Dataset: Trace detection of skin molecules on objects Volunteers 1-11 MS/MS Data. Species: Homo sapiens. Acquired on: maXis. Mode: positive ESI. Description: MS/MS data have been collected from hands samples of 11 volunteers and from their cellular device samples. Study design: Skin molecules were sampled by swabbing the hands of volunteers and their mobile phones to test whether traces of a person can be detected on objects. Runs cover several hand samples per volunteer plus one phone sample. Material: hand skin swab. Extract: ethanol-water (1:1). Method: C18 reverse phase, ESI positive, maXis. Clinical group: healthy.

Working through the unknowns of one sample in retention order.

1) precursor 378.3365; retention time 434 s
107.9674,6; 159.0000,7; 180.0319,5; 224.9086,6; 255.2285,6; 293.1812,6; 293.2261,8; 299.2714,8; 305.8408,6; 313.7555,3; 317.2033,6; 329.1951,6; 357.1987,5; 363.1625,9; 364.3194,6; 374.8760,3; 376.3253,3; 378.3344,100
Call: Ion formula probably C22H45NNaO2+. Another ion of the same compound would help confirm this.

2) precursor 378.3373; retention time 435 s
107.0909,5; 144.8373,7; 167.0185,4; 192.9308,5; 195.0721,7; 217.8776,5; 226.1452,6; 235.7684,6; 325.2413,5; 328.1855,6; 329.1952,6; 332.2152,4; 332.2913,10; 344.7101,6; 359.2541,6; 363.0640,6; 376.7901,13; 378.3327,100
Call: The ion is C22H45NNaO2+. Another ion of the same compound would help confirm this.

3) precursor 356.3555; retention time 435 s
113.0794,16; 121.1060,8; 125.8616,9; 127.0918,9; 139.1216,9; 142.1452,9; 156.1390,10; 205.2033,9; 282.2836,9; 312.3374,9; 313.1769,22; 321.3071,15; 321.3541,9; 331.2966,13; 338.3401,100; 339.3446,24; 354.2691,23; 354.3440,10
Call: The ion is C22H46NO2+.

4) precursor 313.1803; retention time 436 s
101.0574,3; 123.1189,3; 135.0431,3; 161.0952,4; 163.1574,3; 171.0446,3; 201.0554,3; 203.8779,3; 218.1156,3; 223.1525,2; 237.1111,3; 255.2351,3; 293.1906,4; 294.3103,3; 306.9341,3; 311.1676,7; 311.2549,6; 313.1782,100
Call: The ion is C18H26NaO3+. Another ion of the same compound would help confirm this.

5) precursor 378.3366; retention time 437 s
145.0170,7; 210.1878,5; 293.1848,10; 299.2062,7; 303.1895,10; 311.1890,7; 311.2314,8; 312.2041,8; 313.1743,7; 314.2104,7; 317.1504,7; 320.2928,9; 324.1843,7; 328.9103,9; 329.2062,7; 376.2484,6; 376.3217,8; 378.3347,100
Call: The ion is C22H45NNaO2+. Another ion of the same compound would help confirm this.

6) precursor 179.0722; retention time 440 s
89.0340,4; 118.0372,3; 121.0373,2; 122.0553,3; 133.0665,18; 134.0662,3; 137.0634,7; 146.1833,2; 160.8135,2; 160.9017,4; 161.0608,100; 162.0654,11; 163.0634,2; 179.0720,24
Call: Ion C10H11O3+, likely [M+H]+ of C10H10O3; structure open. A better scan would help confirm this. Confidence 0.87.
Peak formulas, by exact mass: 179.0720 = precursor; 161.0608 = C10H9O2+
Structure candidates for C10H10O3 [M+H]+, most likely first: 10% 2-Methoxycinnamic acid, COc1ccccc1C=CC(=O)O; 3% 4-Methoxycinnamic acid, COc1ccc(C=CC(=O)O)cc1; 87% not listed

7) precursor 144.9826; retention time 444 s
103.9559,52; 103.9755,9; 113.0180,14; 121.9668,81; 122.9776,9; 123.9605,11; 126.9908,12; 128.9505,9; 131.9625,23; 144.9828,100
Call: Reads as inorganic or metal-containing ion. Confidence 0.80.

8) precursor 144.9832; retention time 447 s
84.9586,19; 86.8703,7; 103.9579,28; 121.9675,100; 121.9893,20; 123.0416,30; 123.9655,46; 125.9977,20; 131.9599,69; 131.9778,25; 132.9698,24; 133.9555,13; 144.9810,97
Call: Reads as inorganic or metal-containing ion. Confidence 0.80.

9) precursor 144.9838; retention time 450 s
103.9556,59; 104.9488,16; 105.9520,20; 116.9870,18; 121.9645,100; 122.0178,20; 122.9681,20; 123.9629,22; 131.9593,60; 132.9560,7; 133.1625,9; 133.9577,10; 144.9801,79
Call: Reads as inorganic or metal-containing ion. Confidence 0.80.

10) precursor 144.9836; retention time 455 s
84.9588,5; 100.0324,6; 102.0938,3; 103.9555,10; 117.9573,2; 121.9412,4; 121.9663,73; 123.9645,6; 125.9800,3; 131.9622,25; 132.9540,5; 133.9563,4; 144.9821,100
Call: Ion formula probably C5H2N2NaS+. This spectrum alone may not be enough to confirm it.

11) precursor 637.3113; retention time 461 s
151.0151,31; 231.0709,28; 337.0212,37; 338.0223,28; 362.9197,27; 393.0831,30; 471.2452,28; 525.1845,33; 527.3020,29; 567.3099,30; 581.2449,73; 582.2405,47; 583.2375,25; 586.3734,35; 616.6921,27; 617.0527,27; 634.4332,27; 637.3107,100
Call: Losses from the precursor: C4H8 to 581.2449.

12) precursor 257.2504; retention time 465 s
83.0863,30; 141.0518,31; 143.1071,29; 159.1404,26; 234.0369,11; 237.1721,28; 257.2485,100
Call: Ion formula probably C16H33O2+.

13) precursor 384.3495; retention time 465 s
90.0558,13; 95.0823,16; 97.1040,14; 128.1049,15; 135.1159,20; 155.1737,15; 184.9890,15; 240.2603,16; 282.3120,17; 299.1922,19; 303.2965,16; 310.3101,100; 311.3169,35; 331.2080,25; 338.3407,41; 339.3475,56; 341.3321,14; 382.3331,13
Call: The ion is C23H46NO3+.

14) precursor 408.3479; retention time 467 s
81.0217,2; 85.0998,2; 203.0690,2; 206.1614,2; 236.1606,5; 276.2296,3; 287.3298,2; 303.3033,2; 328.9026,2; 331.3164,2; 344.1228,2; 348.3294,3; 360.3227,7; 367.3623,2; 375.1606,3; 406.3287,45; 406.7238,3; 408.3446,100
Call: Ion formula probably C23H47NNaO3+. Another ion of the same compound would help confirm this.

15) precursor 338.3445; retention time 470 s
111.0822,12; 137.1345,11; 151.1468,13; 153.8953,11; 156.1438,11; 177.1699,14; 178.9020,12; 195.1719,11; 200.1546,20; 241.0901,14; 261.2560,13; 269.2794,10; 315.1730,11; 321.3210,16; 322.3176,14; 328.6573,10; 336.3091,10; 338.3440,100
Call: Ion formula probably C22H44NO+. Much of the strong signal is not assigned to this ion.
